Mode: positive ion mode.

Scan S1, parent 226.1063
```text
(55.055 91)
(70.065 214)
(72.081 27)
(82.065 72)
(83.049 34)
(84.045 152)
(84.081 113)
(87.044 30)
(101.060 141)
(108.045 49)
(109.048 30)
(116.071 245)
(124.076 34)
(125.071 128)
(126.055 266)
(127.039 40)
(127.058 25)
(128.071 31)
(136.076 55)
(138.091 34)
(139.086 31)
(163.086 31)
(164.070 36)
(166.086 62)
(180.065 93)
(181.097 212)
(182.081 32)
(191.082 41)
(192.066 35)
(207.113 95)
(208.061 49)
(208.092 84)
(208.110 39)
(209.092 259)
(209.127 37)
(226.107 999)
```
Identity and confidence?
Likely formula C11H15NO4 ([M+H]+, ion C11H16NO4+). It comes off at 37 s.
Fragment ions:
  55.055 C4H7+
  70.065 C4H8N+
  72.081 C4H10N+
  82.065 C5H8N+
  83.049 C5H7O+
  84.045 C4H6NO+
  84.081 C5H10N+
  87.044 C4H7O2+
  101.060 C5H9O2+
  108.045 C6H6NO+
  116.071 C5H10NO2+
  124.076 C7H10NO+
  126.055 C6H8NO2+
  127.039 C6H7O3+ (loss of C5H9NO)
  128.071 C6H10NO2+ (loss of C5H6O2)
  136.076 C8H10NO+ (loss of C3H6O3)
  138.091 C8H12NO+ (loss of C3H4O3)
  164.070 C9H10NO2+ (loss of C2H6O2)
  166.086 C9H12NO2+ (loss of C2H4O2)
  180.065 C9H10NO3+ (loss of C2H6O)
  182.081 C9H12NO3+ (loss of C2H4O)
  192.066 C10H10NO3+ (loss of CH6O)
  226.107 C11H16NO4+ (precursor)

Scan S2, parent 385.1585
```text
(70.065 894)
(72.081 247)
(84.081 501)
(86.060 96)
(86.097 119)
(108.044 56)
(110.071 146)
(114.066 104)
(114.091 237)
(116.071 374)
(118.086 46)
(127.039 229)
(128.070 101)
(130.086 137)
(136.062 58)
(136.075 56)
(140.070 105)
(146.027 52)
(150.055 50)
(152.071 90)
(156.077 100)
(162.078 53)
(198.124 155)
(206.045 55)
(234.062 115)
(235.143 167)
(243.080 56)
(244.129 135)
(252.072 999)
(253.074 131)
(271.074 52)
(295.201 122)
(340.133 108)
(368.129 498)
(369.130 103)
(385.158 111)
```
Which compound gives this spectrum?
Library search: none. Ranked ion formulas (unconfirmed): C16H22N6NaO4+ (86% of fragment height). By mass alone: 127.039 C6H7O3+, 116.071 C5H10NO2+, 114.066 C4H8N3O+, 86.097 C5H12N+, 86.060 C4H8NO+, 84.081 C5H10N+, 72.081 C4H10N+, 70.065 C4H8N+. It comes off at 37 s.

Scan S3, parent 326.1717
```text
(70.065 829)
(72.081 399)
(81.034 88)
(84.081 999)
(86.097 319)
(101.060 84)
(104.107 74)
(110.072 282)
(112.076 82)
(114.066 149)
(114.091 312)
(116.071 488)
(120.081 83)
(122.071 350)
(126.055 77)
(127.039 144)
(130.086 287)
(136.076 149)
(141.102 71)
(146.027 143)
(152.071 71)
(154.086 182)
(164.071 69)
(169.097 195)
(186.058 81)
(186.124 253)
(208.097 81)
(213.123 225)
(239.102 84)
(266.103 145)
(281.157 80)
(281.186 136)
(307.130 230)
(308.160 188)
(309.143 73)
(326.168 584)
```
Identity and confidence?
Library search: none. Ranked ion formulas (unconfirmed): C15H24N3O5+ (92% of fragment height). Top candidate: [M+H]+ of C15H23N3O5. Under C15H24N3O5+: fragment formulas: 309.143 C15H21N2O5+, 308.160 C15H22N3O4+, 266.103 C13H16NO5+, 239.102 C11H15N2O4+, 213.123 C10H17N2O3+, 208.097 C11H14NO3+, 186.124 C8H16N3O2+, 169.097 C8H13N2O2+, 164.071 C9H10NO2+, 154.086 C8H12NO2+, 152.071 C8H10NO2+, 141.102 C7H13N2O+, 136.076 C8H10NO+, 130.086 C6H12NO2+, 127.039 C6H7O3+, 126.055 C6H8NO2+, 122.071 C6H8N3+, 120.081 C8H10N+, 116.071 C5H10NO2+, 114.091 C6H12NO+, 114.066 C4H8N3O+, 110.072 C5H8N3+, 104.107 C5H14NO+, 101.060 C5H9O2+, 86.097 C5H12N+, 84.081 C5H10N+, 81.034 C5H5O+, 72.081 C4H10N+, 70.065 C4H8N+. It comes off at 38 s.

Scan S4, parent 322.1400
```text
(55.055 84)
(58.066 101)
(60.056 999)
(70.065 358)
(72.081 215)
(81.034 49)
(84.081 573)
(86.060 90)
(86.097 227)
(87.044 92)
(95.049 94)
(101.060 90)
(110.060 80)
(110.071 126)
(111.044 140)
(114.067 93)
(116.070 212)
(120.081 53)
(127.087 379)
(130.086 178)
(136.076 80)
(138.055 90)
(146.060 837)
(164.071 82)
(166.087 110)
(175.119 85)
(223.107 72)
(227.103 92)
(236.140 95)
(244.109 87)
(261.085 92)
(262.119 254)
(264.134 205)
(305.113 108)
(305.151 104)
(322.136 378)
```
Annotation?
Ion formula probably C15H20N3O5+. It comes off at 36 s.
Fragment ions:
  55.055 C4H7+
  58.066 C3H8N+
  70.065 C4H8N+
  72.081 C4H10N+
  81.034 C5H5O+
  84.081 C5H10N+
  86.060 C4H8NO+
  86.097 C5H12N+
  87.044 C4H7O2+
  95.049 C6H7O+
  101.060 C5H9O2+
  110.060 C6H8NO+
  110.071 C5H8N3+
  111.044 C6H7O2+
  114.067 C4H8N3O+
  116.070 C5H10NO2+
  120.081 C8H10N+
  127.087 C6H11N2O+
  130.086 C6H12NO2+
  136.076 C8H10NO+
  138.055 C7H8NO2+
  146.060 C9H8NO+
  164.071 C9H10NO2+
  166.087 C9H12NO2+
  223.107 C11H15N2O3+ (loss of C4H5NO2)
  227.103 C10H15N2O4+ (loss of C5H5NO)
  236.140 C12H18N3O2+ (loss of C3H2O3)
  244.109 C13H14N3O2+ (loss of C2H6O3)
  261.085 C13H13N2O4+ (loss of C2H7NO)
  262.119 C13H16N3O3+ (loss of C2H4O2)
  264.134 C13H18N3O3+ (loss of C2H2O2)
  305.113 C15H17N2O5+ (loss of NH3)
  322.136 C15H20N3O5+ (precursor)

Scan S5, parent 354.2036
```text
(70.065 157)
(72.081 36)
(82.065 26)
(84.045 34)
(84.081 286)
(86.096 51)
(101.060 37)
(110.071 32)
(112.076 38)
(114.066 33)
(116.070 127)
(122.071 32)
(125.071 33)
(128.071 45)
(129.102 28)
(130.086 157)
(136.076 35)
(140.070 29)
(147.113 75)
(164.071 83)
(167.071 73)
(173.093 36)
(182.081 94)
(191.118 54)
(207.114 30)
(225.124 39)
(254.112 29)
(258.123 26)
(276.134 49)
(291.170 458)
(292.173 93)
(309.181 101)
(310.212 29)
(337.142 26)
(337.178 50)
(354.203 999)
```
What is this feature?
Ion formula probably C17H28N3O5+. The call may need more than this one scan. It comes off at 35 s.
Fragment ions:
  70.065 C4H8N+
  72.081 C4H10N+
  82.065 C5H8N+
  84.045 C4H6NO+
  84.081 C5H10N+
  86.096 C5H12N+
  101.060 C5H9O2+
  110.071 C5H8N3+
  112.076 C6H10NO+
  114.066 C4H8N3O+
  116.070 C5H10NO2+
  122.071 C6H8N3+
  125.071 C6H9N2O+
  128.071 C6H10NO2+
  129.102 C6H13N2O+
  130.086 C6H12NO2+
  136.076 C8H10NO+
  140.070 C7H10NO2+
  147.113 C6H15N2O2+
  164.071 C9H10NO2+
  167.071 C9H11O3+
  173.093 C7H13N2O3+
  182.081 C9H12NO3+
  191.118 C11H15N2O+
  207.114 C11H15N2O2+
  225.124 C11H17N2O3+
  254.112 C11H16N3O4+
  258.123 C14H16N3O2+ (loss of C3H12O3)
  276.134 C14H18N3O3+ (loss of C3H10O2)
  291.170 C16H23N2O3+ (loss of CH5NO2)
  309.181 C16H25N2O4+ (loss of CH3NO)
  310.212 C16H28N3O3+ (loss of CO2)
  337.178 C17H25N2O5+ (loss of NH3)
  354.203 C17H28N3O5+ (precursor)

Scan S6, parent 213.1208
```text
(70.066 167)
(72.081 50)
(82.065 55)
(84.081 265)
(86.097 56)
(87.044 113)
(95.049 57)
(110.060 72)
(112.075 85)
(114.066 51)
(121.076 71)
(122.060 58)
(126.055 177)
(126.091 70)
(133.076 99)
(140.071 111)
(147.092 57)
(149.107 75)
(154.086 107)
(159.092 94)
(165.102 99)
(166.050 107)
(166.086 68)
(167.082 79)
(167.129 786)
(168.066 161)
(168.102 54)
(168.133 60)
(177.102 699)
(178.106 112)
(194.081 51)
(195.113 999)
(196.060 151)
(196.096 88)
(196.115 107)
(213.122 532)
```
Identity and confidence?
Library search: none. No confident formula. By mass alone: 87.044 C4H7O2+, 86.097 C5H12N+, 84.081 C5H10N+, 72.081 C4H10N+, 70.066 C4H8N+. It comes off at 36 s.

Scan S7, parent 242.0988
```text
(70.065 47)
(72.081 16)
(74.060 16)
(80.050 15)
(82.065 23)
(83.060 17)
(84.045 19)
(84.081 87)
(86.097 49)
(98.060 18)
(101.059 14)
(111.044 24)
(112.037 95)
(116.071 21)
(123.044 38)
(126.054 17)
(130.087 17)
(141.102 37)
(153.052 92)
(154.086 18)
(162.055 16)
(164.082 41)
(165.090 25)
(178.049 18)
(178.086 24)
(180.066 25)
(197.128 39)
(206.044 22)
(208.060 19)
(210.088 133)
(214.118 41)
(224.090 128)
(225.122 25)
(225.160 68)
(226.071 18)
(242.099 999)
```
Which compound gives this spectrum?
Likely formula C9H17NO5 ([M+Na]+, ion C9H17NNaO5+). It comes off at 37 s.
Fragment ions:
  70.065 C4H8N+
  72.081 C4H10N+
  74.060 C3H8NO+
  80.050 C5H6N+
  82.065 C5H8N+
  84.045 C4H6NO+
  84.081 C5H10N+
  86.097 C5H12N+
  98.060 C5H8NO+
  101.059 C5H9O2+
  111.044 C6H7O2+
  112.037 C3H7NNaO2+
  116.071 C5H10NO2+
  123.044 C7H7O2+
  126.054 C6H8NO2+
  130.087 C6H12NO2+
  153.052 C6H10NaO3+ (loss of C3H7NO2)
  154.086 C8H12NO2+ (loss of CH5NaO3)
  224.090 C9H15NNaO4+ (loss of H2O)
  242.099 C9H17NNaO5+ (precursor)
Ranked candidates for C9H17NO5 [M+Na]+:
  pantothenic acid, CC(C)(CO)C(O)C(=O)NCCC(=O)O 0.28
  none of these 0.72

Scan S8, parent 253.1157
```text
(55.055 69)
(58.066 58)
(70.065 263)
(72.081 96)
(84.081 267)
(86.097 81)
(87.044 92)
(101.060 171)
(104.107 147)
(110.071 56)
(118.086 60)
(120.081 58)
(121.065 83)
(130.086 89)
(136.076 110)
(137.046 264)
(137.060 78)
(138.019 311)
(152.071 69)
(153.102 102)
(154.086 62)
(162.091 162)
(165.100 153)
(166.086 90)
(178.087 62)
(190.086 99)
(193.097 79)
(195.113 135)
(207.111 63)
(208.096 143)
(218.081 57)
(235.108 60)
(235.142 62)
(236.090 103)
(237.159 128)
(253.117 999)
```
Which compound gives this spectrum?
Tentatively N,N'-Diacetyl-lysine, CC(=O)NCCCCC(NC(C)=O)C(=O)O (C10H18N2O4, [M+Na]+). It comes off at 36 s.
Fragment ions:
  55.055 C4H7+
  58.066 C3H8N+
  70.065 C4H8N+
  72.081 C4H10N+
  84.081 C5H10N+
  86.097 C5H12N+
  87.044 C4H7O2+
  101.060 C5H9O2+
  104.107 C5H14NO+
  118.086 C5H12NO2+
  120.081 C8H10N+
  121.065 C8H9O+
  130.086 C6H12NO2+
  136.076 C8H10NO+
  137.060 C8H9O2+
  138.019 C6H4NO3+
  152.071 C8H10NO2+
  153.102 C8H13N2O+
  154.086 C8H12NO2+ (loss of C2H6NNaO2)
  162.091 C10H12NO+ (loss of H6NNaO3)
  165.100 C7H14N2NaO+ (loss of C3H4O3)
  166.086 C9H12NO2+ (loss of CH6NNaO2)
  178.087 C10H12NO2+ (loss of H6NNaO2)
  193.097 C10H13N2O2+ (loss of H5NaO2)
  195.113 C10H15N2O2+ (loss of H3NaO2)
  207.111 C9H16N2NaO2+ (loss of CH2O2)
  236.090 C10H15NNaO4+ (loss of NH3)
  253.117 C10H18N2NaO4+ (precursor)
Ranked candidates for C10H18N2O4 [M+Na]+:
  N,N'-Diacetyl-lysine, CC(=O)NCCCCC(NC(C)=O)C(=O)O 0.62
  none of these 0.38

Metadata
Species: Mus musculus
Mass spectrometer: Q Exactive
Preparation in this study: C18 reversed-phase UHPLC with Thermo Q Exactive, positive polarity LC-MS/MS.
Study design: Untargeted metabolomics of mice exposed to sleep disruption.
Strain: C57BL/6N
Treatment: sleep disruption (group not specified)
Method: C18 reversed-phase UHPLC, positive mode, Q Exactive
Title: ONR MouseStudy
Keywords: Sleep disruption
